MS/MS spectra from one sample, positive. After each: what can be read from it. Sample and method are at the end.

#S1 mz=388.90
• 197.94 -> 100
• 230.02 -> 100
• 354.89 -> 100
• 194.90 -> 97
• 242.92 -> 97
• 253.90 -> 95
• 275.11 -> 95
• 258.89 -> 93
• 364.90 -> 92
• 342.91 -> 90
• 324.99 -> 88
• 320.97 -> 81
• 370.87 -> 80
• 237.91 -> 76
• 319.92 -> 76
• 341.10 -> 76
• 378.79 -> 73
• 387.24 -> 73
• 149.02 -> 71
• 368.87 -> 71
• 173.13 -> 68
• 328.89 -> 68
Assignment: Reads as inorganic or metal-containing ion. Retention 245 s.

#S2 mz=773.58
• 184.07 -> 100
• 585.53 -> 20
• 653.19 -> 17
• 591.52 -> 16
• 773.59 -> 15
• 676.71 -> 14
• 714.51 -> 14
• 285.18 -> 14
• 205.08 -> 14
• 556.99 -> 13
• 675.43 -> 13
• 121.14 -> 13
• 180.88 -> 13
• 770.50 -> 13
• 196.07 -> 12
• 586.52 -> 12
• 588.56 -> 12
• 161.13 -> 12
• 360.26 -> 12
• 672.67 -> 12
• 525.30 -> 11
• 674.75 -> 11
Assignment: Tentative composition C42H82N2O8P+. Retention 805 s.

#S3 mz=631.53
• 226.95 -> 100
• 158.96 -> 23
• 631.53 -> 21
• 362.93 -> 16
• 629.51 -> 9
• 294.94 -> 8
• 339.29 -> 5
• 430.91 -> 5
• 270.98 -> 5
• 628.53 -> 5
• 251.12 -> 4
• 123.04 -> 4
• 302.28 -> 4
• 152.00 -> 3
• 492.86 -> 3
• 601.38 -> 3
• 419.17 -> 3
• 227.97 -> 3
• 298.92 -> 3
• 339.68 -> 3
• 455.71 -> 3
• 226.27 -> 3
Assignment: Reads as inorganic or metal-containing ion. Retention 722 s.

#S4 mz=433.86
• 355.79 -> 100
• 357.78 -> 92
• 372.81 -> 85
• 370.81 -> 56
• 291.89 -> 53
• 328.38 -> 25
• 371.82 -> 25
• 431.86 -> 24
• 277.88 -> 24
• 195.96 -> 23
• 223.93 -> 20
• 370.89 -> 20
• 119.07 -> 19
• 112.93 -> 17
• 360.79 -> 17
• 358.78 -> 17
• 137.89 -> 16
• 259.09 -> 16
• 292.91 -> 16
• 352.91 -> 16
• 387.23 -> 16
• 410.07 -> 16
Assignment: Reads as inorganic or metal-containing ion. Retention 254 s.

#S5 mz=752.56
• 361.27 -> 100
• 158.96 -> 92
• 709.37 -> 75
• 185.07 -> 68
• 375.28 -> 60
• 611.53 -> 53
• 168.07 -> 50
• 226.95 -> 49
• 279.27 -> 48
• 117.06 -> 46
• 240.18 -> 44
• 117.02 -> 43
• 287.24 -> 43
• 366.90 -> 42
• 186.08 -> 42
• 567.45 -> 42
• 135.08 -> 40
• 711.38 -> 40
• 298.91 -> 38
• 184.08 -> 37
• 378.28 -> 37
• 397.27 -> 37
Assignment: Tentative composition C43H79NO7P+. Retention 780 s.

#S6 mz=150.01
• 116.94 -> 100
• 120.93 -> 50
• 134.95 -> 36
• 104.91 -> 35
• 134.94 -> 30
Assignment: Reads as inorganic or metal-containing ion. Retention 270 s.

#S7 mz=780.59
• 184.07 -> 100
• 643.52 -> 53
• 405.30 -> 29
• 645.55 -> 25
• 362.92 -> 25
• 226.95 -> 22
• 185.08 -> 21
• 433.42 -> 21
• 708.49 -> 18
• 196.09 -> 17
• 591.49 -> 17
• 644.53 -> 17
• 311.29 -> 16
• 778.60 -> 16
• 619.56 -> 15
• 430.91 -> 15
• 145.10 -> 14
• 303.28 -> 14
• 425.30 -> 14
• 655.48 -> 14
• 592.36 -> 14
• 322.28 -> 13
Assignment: Tentative composition C45H83NO7P+. Retention 766 s.

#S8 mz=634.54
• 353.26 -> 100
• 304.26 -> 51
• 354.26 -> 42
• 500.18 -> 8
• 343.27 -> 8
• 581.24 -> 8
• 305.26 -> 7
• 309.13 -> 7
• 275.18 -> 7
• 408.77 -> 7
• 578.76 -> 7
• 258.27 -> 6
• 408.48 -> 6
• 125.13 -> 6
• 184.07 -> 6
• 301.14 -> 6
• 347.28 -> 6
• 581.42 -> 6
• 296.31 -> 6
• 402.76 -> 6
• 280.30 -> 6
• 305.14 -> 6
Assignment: Tentative composition C39H72NO5+. Retention 454 s.

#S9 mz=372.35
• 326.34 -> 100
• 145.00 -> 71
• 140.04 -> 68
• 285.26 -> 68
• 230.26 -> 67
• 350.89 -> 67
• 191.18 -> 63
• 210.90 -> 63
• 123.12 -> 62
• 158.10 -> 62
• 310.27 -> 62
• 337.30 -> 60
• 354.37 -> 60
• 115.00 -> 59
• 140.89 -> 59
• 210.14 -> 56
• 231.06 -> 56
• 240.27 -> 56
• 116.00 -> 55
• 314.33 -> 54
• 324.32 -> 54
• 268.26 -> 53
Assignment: Tentative composition C22H46NO3+. Retention 400 s.

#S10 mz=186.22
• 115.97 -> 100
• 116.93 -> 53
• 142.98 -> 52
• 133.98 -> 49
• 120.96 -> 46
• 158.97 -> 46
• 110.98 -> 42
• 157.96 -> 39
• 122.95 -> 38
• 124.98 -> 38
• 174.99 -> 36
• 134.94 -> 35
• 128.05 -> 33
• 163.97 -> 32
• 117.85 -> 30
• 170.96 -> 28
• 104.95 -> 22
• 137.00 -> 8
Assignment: Tentative composition C12H28N+. Retention 309 s.

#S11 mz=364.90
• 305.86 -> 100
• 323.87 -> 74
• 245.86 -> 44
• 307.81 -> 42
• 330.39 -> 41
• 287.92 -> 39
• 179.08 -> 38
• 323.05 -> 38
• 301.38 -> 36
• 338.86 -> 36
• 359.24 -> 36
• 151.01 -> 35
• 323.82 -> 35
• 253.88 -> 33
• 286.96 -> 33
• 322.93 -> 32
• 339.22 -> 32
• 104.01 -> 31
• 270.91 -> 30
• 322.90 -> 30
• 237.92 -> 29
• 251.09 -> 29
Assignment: Reads as inorganic or metal-containing ion. Retention 841 s.

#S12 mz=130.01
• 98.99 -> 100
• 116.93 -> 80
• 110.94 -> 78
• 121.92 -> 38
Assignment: Reads as inorganic or metal-containing ion. Retention 822 s.

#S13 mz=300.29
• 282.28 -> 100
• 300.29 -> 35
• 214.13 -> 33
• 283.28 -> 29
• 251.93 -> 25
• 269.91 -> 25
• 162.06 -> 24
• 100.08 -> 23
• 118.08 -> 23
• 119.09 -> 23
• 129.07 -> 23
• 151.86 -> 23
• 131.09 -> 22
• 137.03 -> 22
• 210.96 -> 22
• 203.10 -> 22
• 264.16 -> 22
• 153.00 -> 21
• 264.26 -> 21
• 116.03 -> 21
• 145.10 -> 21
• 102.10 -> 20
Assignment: Tentative composition C18H38NO2+. Retention 350 s.

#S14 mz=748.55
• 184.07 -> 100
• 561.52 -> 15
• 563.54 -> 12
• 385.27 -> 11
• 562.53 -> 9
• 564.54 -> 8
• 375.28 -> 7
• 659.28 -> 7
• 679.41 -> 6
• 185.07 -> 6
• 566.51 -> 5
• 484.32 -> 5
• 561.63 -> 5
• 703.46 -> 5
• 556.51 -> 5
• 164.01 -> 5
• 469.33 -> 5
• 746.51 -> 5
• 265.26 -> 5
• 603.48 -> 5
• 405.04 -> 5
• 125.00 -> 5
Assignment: Tentative composition C40H79NO9P+. This spectrum alone may not be enough to confirm it. Retention 463 s.

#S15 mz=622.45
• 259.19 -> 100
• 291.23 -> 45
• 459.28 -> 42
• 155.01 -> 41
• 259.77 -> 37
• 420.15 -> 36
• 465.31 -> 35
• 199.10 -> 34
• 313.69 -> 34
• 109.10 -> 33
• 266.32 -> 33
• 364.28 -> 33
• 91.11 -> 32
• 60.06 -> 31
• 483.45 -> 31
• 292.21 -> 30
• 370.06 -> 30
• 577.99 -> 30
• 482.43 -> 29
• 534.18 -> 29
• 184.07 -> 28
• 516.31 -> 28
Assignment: Tentatively the lipid PC 24:0 (C32H65NO8P, [M]+). Retention 451 s.

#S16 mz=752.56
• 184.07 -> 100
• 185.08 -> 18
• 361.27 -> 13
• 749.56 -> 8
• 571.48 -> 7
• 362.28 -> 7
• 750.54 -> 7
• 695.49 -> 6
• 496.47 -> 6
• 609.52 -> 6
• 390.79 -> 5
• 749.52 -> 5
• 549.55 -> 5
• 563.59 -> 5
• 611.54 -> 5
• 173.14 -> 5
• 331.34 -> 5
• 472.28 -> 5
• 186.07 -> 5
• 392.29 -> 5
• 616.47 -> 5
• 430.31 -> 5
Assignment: Tentative composition C43H79NO7P+. Retention 494 s.

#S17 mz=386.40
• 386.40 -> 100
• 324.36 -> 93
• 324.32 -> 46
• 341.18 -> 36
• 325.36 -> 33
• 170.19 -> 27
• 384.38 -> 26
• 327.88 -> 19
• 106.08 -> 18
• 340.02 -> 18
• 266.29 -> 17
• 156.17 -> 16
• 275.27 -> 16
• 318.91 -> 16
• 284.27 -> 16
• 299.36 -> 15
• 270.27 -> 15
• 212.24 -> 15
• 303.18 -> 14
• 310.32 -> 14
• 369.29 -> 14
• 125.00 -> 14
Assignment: Tentative composition C24H52NO2+. Retention 405 s.

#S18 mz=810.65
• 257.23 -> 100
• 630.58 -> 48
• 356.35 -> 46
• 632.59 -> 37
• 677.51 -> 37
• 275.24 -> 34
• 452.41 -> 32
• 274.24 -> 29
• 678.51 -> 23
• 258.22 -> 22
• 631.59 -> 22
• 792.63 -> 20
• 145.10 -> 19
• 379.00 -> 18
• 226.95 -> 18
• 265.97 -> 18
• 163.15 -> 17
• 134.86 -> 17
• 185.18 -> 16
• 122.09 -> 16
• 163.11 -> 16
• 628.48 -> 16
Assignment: Tentatively the lipid HexCer 41:3;O3 (C47H87NO9, [M+H]+). Retention 685 s.

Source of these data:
Organism listed for the study: Bryozoan and Tunicates
Instrument: maXis
Study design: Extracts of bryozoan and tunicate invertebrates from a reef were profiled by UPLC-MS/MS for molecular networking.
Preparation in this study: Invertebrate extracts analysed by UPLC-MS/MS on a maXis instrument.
Method: UPLC-MS/MS, maXis
Material: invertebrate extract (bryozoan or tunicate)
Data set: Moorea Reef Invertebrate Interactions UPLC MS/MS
